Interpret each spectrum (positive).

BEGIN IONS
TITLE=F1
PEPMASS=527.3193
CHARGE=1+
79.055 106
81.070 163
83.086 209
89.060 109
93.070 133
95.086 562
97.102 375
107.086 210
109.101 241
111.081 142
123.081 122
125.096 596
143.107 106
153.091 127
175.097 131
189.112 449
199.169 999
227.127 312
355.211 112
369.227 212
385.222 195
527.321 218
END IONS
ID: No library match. Ranked ion formulas (unconfirmed): C28H47O9+ (score 0.29, explains 100%). Fragments with one fitting formula: 111.081 C7H11O+, 109.101 C8H13+, 107.086 C8H11+, 97.102 C7H13+, 95.086 C7H11+, 93.070 C7H9+, 89.060 C4H9O2+, 83.086 C6H11+, 81.070 C6H9+, 79.055 C6H7+. RT 4.9 min.

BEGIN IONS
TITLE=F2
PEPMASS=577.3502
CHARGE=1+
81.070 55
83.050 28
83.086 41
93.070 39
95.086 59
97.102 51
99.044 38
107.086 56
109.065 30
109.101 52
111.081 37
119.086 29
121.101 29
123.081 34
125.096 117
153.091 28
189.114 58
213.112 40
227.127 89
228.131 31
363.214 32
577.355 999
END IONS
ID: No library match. Formula: undetermined. Fragments with one fitting formula: 121.101 C9H13+, 119.086 C9H11+, 111.081 C7H11O+, 109.101 C8H13+, 109.065 C7H9O+, 107.086 C8H11+, 99.044 C5H7O2+, 97.102 C7H13+, 95.086 C7H11+, 93.070 C7H9+, 83.086 C6H11+, 83.050 C5H7O+, 81.070 C6H9+. RT 4.9 min.

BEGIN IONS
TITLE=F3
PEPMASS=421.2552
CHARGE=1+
79.055 19 C6H7+
81.070 40 C6H9+
93.070 35 C7H9+
95.050 25 C6H7O+
95.086 52 C7H11+
105.070 19 C8H9+
107.086 39 C8H11+
109.065 32 C7H9O+
109.101 42 C8H13+
111.081 21 C7H11O+
119.086 23 C9H11+
121.101 32 C9H13+
123.081 21
125.096 30
133.101 25 C10H13+
135.117 27 C10H15+
159.117 20 C12H15+
199.169 47 C12H23O2+
201.151 22
318.279 106
319.282 30
421.256 999 C22H38NaO6+ (precursor)
END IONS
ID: Tentative composition C22H38NaO6+. This ion alone may not settle the call. Estimated probability 0.76. RT 4.9 min.

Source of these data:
Listed for the study as a whole: Homo sapiens, environmental samples
Mass spectrometer: Orbitrap (Q-Exactive)
Study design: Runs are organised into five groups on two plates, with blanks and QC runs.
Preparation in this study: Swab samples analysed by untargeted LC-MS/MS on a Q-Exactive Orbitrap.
This injection: material: swab
